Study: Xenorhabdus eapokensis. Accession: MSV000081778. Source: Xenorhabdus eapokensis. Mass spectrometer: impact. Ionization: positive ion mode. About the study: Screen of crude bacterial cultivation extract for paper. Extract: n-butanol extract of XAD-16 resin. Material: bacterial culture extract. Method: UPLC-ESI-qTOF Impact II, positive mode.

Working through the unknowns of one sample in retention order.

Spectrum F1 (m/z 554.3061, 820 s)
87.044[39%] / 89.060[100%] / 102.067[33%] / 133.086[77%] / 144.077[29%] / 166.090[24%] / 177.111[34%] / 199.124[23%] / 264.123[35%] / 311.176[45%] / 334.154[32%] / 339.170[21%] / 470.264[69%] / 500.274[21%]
Losses from the precursor: 3 H2O to 500.274. Low-mass fragments fit 89.060 C4H9O2+, 87.044 C4H7O2+. Formula: undetermined. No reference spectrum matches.

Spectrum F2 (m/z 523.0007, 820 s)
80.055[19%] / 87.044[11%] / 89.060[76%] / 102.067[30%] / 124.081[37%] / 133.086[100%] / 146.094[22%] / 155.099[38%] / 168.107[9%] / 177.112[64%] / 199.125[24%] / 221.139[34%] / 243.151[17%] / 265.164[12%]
Low-mass fragments fit 89.060 C4H9O2+, 87.044 C4H7O2+. Formula: undetermined. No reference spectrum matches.

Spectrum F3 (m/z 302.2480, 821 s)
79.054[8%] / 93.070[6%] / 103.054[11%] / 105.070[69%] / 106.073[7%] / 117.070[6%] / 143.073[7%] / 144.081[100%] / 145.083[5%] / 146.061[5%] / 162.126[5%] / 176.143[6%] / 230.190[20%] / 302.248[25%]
Tentative composition C20H32NO+.
Assigned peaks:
- 302.248 C20H32NO+ (precursor)
- 230.190 C16H24N+ (C4H8O lost)
- 176.143 C12H18N+
- 146.061 C9H8NO+
- 117.070 C9H9+
- 105.070 C8H9+
- 103.054 C8H7+
- 93.070 C7H9+
- 79.054 C6H7+

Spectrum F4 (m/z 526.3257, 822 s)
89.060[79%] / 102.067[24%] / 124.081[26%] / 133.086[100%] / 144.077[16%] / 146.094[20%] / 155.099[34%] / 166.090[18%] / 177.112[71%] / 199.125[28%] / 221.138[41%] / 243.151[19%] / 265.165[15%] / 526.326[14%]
Low-mass fragments fit 89.060 C4H9O2+. Formula: undetermined. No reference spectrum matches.

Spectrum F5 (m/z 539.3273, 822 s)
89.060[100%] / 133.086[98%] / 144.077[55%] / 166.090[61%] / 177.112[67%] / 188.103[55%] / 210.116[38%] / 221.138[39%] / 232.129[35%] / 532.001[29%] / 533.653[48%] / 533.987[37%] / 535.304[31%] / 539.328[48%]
Low-mass fragments fit 89.060 C4H9O2+. Formula: undetermined. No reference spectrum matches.

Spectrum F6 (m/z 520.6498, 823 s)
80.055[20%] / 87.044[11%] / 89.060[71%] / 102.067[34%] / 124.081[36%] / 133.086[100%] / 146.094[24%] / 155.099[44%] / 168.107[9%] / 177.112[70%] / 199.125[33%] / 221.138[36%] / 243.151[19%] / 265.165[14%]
Low-mass fragments fit 89.060 C4H9O2+, 87.044 C4H7O2+. Formula: undetermined. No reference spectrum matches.

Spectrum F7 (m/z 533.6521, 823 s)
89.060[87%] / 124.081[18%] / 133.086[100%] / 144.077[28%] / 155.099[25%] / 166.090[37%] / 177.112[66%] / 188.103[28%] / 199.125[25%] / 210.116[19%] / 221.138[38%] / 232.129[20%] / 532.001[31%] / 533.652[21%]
Low-mass fragments fit 89.060 C4H9O2+. Formula: undetermined. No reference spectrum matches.

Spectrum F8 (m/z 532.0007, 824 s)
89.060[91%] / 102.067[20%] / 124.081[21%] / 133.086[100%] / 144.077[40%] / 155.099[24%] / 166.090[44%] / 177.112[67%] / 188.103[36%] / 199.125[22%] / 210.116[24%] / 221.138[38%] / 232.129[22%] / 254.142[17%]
Low-mass fragments fit 89.060 C4H9O2+. Formula: undetermined. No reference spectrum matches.

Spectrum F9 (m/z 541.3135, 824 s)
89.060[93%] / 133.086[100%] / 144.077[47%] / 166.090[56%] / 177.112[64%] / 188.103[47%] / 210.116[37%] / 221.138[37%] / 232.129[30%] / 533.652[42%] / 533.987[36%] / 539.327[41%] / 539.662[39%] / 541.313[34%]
Low-mass fragments fit 89.060 C4H9O2+. Formula: undetermined. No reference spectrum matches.

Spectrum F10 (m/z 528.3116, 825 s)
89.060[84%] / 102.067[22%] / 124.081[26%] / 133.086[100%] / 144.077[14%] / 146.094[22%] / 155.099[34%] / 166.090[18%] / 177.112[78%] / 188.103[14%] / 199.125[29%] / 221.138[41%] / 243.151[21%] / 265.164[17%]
Low-mass fragments fit 89.060 C4H9O2+. Formula: undetermined. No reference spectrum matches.

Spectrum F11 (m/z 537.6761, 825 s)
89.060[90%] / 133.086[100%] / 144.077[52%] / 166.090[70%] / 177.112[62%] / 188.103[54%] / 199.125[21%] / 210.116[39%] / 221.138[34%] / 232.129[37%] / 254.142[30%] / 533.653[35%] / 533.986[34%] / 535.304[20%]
Low-mass fragments fit 89.060 C4H9O2+. Formula: undetermined. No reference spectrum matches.

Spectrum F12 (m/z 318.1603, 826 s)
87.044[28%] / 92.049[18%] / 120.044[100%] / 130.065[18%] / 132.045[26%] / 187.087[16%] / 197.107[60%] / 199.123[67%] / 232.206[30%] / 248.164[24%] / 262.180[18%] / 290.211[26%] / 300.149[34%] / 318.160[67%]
Tentative composition C20H20N3O+. Likely class: Benzodiazepines.
Assigned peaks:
- 318.160 C20H20N3O+ (precursor)
- 300.149 C20H18N3+ (H2O lost)
- 199.123 C13H15N2+
- 197.107 C13H13N2+
- 187.087 C11H11N2O+
- 132.045 C8H6NO+
- 130.065 C9H8N+
- 120.044 C7H6NO+
- 92.049 C6H6N+

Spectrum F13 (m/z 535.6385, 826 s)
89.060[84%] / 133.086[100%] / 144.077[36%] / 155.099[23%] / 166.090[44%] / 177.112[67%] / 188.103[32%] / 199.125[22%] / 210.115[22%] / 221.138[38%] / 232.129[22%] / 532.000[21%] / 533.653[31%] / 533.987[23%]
Low-mass fragments fit 89.060 C4H9O2+. Formula: undetermined. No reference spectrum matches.

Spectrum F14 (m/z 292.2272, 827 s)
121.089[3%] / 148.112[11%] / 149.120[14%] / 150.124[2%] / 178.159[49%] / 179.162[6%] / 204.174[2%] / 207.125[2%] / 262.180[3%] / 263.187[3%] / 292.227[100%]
Tentative composition C18H30NO2+.
Assigned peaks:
- 292.227 C18H30NO2+ (precursor)
- 262.180 C16H24NO2+ (C2H6 lost)
- 204.174 C14H22N+ (C4H8O2 lost)
- 178.159 C12H20N+
- 148.112 C10H14N+

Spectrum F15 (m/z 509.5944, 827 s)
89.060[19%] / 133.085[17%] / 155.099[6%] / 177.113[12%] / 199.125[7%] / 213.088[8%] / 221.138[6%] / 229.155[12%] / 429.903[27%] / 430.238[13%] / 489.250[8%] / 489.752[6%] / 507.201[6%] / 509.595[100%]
Low-mass fragments fit 89.060 C4H9O2+. Formula: undetermined. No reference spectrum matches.
